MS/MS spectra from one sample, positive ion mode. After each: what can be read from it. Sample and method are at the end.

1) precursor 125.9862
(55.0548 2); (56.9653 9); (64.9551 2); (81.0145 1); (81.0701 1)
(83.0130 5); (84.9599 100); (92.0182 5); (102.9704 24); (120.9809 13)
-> Likely calcium adduct ion: CaC3H4NO2+. Estimated probability 0.65. RT 3.8 min.

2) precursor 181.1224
(56.9653 42); (95.0857 7) "C7H11+"; (97.9915 17); (107.0856 11) "C8H11+"; (116.0020 14)
(121.0649 5) "C8H9O+"; (121.1014 7) "C9H13+"; (135.1169 20) "C10H15+"; (163.1120 19) "C11H15O+"; (181.1225 100) "C11H17O2+ (precursor)"
-> The ion is C11H17O2+. Estimated probability 1.00. RT 3.9 min.

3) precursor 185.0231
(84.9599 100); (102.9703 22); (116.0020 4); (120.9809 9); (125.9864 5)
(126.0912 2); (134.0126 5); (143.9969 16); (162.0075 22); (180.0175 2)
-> Likely calcium adduct ion: CaC5H9N2O3+. Estimated probability 0.93. RT 3.9 min.

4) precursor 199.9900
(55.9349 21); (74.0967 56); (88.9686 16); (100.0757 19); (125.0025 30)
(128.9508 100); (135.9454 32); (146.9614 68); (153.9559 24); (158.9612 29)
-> Reads as inorganic or metal-containing ion. Estimated probability 0.80. RT 3.9 min.

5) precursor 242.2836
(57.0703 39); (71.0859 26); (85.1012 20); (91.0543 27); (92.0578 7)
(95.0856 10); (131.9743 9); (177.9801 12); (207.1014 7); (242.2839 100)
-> The ion is C16H36N+. RT 3.9 min.

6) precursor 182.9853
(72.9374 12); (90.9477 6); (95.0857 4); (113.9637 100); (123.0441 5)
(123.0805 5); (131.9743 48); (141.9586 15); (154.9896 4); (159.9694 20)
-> Reads as inorganic or metal-containing ion. Estimated probability 0.80. RT 3.9 min.

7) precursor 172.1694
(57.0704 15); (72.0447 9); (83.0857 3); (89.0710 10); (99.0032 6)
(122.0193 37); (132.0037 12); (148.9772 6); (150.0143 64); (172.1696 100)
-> C10H22NO+; most likely C10H21NO as [M+H]+. No structure assigned. RT 4.0 min.

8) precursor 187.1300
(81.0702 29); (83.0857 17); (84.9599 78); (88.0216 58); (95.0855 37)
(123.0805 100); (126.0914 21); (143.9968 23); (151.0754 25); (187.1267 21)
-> No annotation. RT 4.0 min.

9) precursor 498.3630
(57.0340 8) "C3H5O+"; (59.0497 100) "C3H7O+"; (69.0704 3); (97.0649 8) "C6H9O+"; (101.0957 2)
(115.0755 43) "C6H11O2+"; (117.0911 38) "C6H13O2+"; (175.1331 13) "C9H19O3+"; (233.1747 4) "C12H25O4+"; (447.3513 3)
-> C24H52NO9+; most likely C24H48O9 as [M+NH4]+. No structure assigned. Class: Organooxygen compounds. Estimated probability 0.88. RT 4.0 min.

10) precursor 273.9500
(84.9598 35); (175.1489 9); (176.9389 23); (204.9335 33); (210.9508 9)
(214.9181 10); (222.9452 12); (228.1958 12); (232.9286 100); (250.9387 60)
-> Reads as inorganic or metal-containing ion. Estimated probability 0.80. RT 4.0 min.

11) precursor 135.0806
(71.0294 100); (73.0650 13); (79.0543 39) "C6H7+"; (80.0345 28); (83.0378 17)
(91.0544 31) "C7H7+"; (93.0700 33) "C7H9+"; (107.0490 10) "C7H7O+"; (107.0856 62) "C8H11+"; (135.0804 62) "C9H11O+ (precursor)"
-> The ion is C9H11O+. Estimated probability 0.98. RT 4.0 min.
Structure candidates for C9H10O [M+H]+, most likely first: 0.09 Cinnamic alcohol, OCC=Cc1ccccc1 | 0.05 2-Phenylpropanal, CC(C=O)c1ccccc1 | 0.86 none of these

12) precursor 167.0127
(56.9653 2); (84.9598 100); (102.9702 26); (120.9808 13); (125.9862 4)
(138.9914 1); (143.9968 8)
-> Reads as inorganic or metal-containing ion. Estimated probability 0.80. RT 4.1 min.

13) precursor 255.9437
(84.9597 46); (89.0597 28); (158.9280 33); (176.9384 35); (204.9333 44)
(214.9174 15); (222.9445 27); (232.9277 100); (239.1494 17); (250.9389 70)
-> Reads as inorganic or metal-containing ion. Estimated probability 0.80. RT 4.1 min.

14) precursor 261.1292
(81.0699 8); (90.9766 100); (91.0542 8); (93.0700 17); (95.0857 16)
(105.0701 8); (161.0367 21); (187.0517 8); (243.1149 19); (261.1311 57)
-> Tentative composition C10H22NaO6+. Another ion of the same compound would help confirm this. RT 4.1 min.

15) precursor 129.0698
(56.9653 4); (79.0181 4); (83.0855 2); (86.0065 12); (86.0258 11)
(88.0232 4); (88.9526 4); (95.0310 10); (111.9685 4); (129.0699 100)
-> Tentative composition C10H9+. RT 4.1 min.

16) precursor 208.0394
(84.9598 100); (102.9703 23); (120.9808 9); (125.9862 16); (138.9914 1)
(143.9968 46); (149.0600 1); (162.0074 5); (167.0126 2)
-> Likely calcium adduct ion: CaC7H10N3O2+. Estimated probability 0.80. RT 4.1 min.

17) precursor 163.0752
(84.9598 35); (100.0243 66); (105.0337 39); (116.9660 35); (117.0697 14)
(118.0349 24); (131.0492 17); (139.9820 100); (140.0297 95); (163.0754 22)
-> Tentative composition C10H11O2+. Some main peaks are unassigned, so the spectrum may be mixed. RT 4.2 min.

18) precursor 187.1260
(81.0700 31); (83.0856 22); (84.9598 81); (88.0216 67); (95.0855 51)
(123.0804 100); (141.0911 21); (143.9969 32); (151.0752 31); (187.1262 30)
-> Tentative composition C9H19N2S+. This spectrum alone may not be enough to confirm it. Some main peaks are unassigned, so the spectrum may be mixed. RT 4.2 min.

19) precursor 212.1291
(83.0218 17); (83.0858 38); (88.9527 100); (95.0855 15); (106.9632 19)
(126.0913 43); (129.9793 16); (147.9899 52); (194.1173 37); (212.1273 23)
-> Tentative composition C11H18NO3+. Some main peaks are unassigned, so the spectrum may be mixed. RT 4.2 min.

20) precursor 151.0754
(87.0041 24); (88.0232 41); (91.0543 20) "C7H7+"; (97.0284 13) "C5H5O2+"; (100.0244 25)
(105.0335 100) "C7H5O+"; (123.0805 27) "C8H11O+"; (128.0192 50); (133.0647 47) "C9H9O+"; (151.0756 15) "C9H11O2+ (precursor)"
-> C9H11O2+; most likely C9H10O2 as [M+H]+. No structure assigned. Estimated probability 0.88. RT 4.2 min.
Structure candidates for C9H10O2 [M+H]+, most likely first: 0.13 Hydrocinnamic acid, O=C(O)CCc1ccccc1 | 0.11 Phenylacetylcarbinol, CC(=O)C(O)c1ccccc1 | 0.04 Benzyl acetate, CC(=O)OCc1ccccc1 | 0.72 none of these

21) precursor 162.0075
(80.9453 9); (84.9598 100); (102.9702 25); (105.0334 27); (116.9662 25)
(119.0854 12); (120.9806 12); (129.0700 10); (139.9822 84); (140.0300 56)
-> Reads as inorganic or metal-containing ion. Estimated probability 0.80. RT 4.2 min.

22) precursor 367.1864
(57.0341 9) "C3H5O+"; (59.0496 30) "C3H7O+"; (70.9014 4); (84.0916 5); (90.9767 6)
(117.0695 5) "C9H9+"; (145.9777 5); (181.8620 6); (290.8364 6); (367.1858 100) "C18H27N2O6+ (precursor)"
-> Tentative composition C18H27N2O6+. Estimated probability 0.68. RT 4.2 min.
Structure candidates for C18H26N2O6 [M+H]+, most likely first: 0.14 CCOC(=O)CC(=O)C(C)N=Nc1ccccc1OCCOC(C)OC | 0.03 CCOC(=O)C(C)C(=O)CN=Nc1ccc(OCCOCCOC)cc1 | 0.83 none of these

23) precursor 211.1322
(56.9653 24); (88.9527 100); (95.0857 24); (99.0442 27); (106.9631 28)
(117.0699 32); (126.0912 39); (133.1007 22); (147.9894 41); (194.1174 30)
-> C12H19O3+; most likely C12H18O3 as [M+H]+. No structure assigned. RT 4.2 min.

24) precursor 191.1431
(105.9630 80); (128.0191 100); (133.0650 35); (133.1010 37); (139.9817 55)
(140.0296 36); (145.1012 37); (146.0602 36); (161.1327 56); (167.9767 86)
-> The ion is C13H19O+. A better scan would help confirm this. Some main peaks are unassigned, so the spectrum may be mixed. RT 4.3 min.

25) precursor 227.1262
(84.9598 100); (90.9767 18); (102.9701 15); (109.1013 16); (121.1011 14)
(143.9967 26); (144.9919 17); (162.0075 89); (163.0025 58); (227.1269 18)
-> Tentative composition C12H19O4+. A better scan would help confirm this. Some main peaks are unassigned, so the spectrum may be mixed. RT 4.4 min.

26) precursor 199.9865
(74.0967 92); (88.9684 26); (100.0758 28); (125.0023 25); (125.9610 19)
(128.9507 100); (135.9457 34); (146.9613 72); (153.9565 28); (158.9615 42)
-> Reads as inorganic or metal-containing ion. Estimated probability 0.80. RT 4.4 min.

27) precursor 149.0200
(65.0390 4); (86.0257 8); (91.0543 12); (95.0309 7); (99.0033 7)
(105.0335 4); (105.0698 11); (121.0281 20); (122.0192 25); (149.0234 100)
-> Small ions: 65.0390 C5H5+. RT 4.4 min.

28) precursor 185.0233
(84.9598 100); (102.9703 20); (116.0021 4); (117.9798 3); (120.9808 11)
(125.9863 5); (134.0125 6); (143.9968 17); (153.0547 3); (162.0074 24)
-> Likely calcium adduct ion: CaC5H9N2O3+. Estimated probability 0.93. RT 4.4 min.

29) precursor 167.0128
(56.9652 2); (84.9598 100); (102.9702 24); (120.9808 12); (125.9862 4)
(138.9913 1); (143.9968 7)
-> Reads as inorganic or metal-containing ion. Estimated probability 0.80. RT 4.4 min.

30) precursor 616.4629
(57.0339 5) "C3H5O+"; (59.0496 100) "C3H7O+"; (99.0806 1); (101.0961 1); (115.0759 4) "C6H11O2+"
(117.0910 42) "C6H13O2+"; (175.1329 17) "C9H19O3+"; (233.1746 5) "C12H25O4+"; (291.2154 1); (447.3463 3)
-> Likely PPG (10), CC(O)COC(C)COC(C)COC(C)COC(C)COC(C)COC(C)COC(C)COC(C)COC(C)CO (C30H62O11, [M+NH4]+). Class: Organooxygen compounds. Estimated probability 0.81. RT 4.4 min.
Structure candidates for C30H62O11 [M+NH4]+, most likely first: 0.81 PPG (10), CC(O)COC(C)COC(C)COC(C)COC(C)COC(C)COC(C)COC(C)COC(C)COC(C)CO | 0.06 CC(O)COC(C)COC(C)COC(C)COC(C)COCC(C)OCC(C)OCC(C)OCC(C)OCC(C)O | 0.13 none of these

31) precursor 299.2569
(57.0704 25) "C4H9+"; (71.0859 30) "C5H11+"; (81.0701 35) "C6H9+"; (83.0857 19) "C6H11+"; (95.0856 26) "C7H11+"
(97.1012 18) "C7H13+"; (109.1012 20) "C8H13+"; (141.1274 20) "C9H17O+"; (268.0967 100); (286.1071 50)
-> C18H35O3+; most likely C18H34O3 as [M+H]+. No structure assigned. Estimated probability 0.76. RT 4.4 min.

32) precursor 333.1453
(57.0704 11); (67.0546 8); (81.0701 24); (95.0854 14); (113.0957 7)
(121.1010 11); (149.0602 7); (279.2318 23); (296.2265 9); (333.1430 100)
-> Small ions: 121.1010 C9H13+, 95.0854 C7H11+, 81.0701 C6H9+, 67.0546 C5H7+, 57.0704 C4H9+. RT 4.5 min.

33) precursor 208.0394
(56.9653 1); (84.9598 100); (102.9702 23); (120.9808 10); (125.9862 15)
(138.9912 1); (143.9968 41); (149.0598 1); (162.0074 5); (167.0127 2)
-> Likely calcium adduct ion: CaC7H10N3O2+. Estimated probability 0.80. RT 4.5 min.

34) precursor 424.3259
(57.0340 100) "C3H5O+"; (59.0496 38) "C3H7O+"; (81.0702 7) "C6H9+"; (90.9763 3); (99.0804 25) "C6H11O+"
(101.0962 5) "C6H13O+"; (115.0754 16) "C6H11O2+"; (117.0913 8) "C6H13O2+"; (157.1222 51) "C9H17O2+"; (215.1647 3)
-> Tentatively C=CCOCC(C)OCC(C)OCC(C)OCC(C)OCC(C)OCC(C)O (C21H42O7, [M+NH4]+). Class: Organooxygen compounds. Estimated probability 0.61. RT 4.5 min.
Structure candidates for C21H42O7 [M+NH4]+, most likely first: 0.61 C=CCOCC(C)OCC(C)OCC(C)OCC(C)OCC(C)OCC(C)O | 0.03 C=CCOC(C)COC(C)COC(C)COC(C)COC(C)COC(C)CO (in silico) | 0.36 none of these

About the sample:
Organism or sample type: Homo sapiens
Mass spectrometer: Q Exactive
This injection: method: C18 positive ESI, Q Exactive
Study: Amerindians UrbanizationGradient
Tags: feces, urine, skin, urban
